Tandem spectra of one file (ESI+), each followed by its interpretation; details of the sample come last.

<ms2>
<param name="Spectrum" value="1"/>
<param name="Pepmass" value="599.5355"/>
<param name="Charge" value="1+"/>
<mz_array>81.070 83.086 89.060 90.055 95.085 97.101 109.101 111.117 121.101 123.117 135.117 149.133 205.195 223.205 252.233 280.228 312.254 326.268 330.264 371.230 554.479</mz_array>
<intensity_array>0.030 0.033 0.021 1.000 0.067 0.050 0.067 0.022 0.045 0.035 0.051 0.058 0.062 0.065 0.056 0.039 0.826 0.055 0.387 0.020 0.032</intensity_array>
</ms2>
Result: Main product ions: 330.264 C18H36NO4+, 312.254 C18H34NO3+, 90.055 C3H8NO2+. Tentatively 2-(8-octadecanoyloxypentadecanoylamino)acetic acid, CCCCCCCCCCCCCCCCCC(=O)OC(CCCCCCC)CCCCCCC(=O)NCC(=O)O or a related isomer (C35H67NO5, [M+NH4]+). Likely class: Carboxylic acids and derivatives. tR 11.1 min.

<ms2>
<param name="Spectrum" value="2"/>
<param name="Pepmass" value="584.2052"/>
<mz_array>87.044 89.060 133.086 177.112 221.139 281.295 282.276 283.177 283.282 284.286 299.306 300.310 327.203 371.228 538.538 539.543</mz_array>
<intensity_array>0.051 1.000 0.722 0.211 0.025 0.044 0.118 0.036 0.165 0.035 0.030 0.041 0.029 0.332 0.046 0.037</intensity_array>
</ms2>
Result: By mass alone: 133.086 C6H13O3+, 89.060 C4H9O2+, 87.044 C4H7O2+. tR 11.3 min.

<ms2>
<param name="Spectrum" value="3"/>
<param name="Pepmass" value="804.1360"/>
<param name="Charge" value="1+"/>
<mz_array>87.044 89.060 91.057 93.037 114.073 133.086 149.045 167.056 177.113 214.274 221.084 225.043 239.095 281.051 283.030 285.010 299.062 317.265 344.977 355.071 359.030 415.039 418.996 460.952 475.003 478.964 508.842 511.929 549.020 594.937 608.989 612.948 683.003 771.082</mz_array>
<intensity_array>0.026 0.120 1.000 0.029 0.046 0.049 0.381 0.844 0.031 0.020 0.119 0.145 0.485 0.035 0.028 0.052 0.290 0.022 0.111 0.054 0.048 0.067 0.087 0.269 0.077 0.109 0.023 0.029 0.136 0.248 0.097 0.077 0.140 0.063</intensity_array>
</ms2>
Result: Likely siloxane background ion. tR 11.3 min.

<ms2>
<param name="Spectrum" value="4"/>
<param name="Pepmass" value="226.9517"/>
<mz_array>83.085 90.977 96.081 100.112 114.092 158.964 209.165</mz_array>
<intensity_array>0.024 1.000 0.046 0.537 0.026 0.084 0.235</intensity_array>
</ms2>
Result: Likely inorganic or metal-containing ion. A better scan would help confirm this. tR 10.3 min.

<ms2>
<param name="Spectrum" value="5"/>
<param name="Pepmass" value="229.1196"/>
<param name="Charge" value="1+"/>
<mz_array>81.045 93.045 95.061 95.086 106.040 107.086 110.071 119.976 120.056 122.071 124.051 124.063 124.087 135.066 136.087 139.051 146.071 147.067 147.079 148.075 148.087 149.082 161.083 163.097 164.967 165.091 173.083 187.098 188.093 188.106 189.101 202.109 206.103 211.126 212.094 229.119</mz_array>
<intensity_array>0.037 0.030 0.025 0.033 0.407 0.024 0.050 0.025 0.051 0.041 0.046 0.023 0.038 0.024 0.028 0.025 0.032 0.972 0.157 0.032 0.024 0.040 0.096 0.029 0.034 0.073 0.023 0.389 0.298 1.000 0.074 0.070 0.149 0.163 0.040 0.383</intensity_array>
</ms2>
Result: Fragments: 188.093 C9H10N5+, 187.098 C10H11N4+, 147.067 C7H7N4+, 106.040 C5H4N3+. Ion formula probably C11H13N6+. tR 12.6 min.

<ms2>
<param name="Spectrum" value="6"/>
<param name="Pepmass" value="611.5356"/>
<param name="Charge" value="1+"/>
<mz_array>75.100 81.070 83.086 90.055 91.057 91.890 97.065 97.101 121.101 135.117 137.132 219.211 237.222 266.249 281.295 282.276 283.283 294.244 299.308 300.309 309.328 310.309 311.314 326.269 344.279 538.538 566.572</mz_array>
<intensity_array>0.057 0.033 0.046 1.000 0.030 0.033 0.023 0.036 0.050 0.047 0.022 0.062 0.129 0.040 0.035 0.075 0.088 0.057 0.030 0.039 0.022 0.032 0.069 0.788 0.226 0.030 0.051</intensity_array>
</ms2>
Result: Fragment formulas: 344.279 C19H38NO4+, 326.269 C19H36NO3+, 294.244 C18H32NO2+, 237.222 C16H29O+, 219.211 C16H27+, 90.055 C3H8NO2+. Ion formula probably C36H71N2O5+. tR 11.1 min.

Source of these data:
MS platform: Q Exactive
Study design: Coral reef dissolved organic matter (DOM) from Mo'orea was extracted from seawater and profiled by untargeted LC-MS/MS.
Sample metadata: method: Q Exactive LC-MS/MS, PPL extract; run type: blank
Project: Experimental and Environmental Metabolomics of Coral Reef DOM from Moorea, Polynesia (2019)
